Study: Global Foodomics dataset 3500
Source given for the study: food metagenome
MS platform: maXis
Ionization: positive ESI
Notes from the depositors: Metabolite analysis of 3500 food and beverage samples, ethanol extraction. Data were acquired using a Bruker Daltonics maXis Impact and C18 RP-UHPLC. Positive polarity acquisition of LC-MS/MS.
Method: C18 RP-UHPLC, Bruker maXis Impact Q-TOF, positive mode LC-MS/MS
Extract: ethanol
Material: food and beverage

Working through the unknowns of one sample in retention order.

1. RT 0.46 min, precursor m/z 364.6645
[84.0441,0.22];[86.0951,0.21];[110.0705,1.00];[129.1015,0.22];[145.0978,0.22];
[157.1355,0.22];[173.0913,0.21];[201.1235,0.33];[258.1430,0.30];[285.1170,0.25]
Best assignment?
Small ions: 110.0705 C5H8N3+, 84.0441 C4H6NO+. Commonly read as 110.0705 (histidine immonium), 84.0441 (glutamate or glutamine fragment), though other structures fit.

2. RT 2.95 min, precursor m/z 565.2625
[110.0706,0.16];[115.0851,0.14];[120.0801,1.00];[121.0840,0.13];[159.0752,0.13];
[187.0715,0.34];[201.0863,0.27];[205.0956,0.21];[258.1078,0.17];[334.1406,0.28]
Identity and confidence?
Small ions: 159.0752 C6H11N2O3+, 120.0801 C8H10N+, 110.0706 C5H8N3+. Commonly read as 120.0801 (phenylalanine immonium), 110.0706 (histidine immonium), though other structures fit.

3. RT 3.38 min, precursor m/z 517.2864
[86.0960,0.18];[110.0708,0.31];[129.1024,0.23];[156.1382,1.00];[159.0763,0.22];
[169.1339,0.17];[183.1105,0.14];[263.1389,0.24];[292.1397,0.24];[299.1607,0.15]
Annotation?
Small ions: 156.1382 C9H18NO+, 129.1024 C6H13N2O+, 110.0708 C5H8N3+, 86.0960 C5H12N+. Commonly read as 110.0708 (histidine immonium), 86.0960 (leucine or isoleucine immonium), though other structures fit.

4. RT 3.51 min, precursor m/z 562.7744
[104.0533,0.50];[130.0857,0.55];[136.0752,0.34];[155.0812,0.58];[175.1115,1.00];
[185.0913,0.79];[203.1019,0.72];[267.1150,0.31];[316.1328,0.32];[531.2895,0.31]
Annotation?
Small ions: 155.0812 C7H11N2O2+, 136.0752 C8H10NO+. Commonly read as 136.0752 (tyrosine immonium), though other structures fit.

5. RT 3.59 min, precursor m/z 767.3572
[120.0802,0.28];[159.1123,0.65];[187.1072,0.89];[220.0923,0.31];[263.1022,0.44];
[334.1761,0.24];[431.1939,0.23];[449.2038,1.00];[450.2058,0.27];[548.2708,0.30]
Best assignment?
Small ions: 159.1123 C7H15N2O2+, 120.0802 C8H10N+. Commonly read as 120.0802 (phenylalanine immonium), though other structures fit.

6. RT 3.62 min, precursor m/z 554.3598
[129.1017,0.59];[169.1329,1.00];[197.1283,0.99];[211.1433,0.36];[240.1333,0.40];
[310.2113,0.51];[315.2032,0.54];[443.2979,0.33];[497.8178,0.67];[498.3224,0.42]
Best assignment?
Small ions: 129.1017 C6H13N2O+.

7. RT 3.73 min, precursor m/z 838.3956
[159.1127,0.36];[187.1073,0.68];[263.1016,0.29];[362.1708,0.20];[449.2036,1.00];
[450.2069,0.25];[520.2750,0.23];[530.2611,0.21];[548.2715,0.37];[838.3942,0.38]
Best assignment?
Unassigned.

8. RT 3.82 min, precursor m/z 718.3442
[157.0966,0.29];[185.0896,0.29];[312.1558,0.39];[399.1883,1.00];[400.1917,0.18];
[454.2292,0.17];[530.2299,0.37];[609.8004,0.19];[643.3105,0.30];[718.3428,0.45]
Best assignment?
Losses from the precursor: C2H5NO2 to 643.3105. Small ions: 157.0966 C7H13N2O2+.
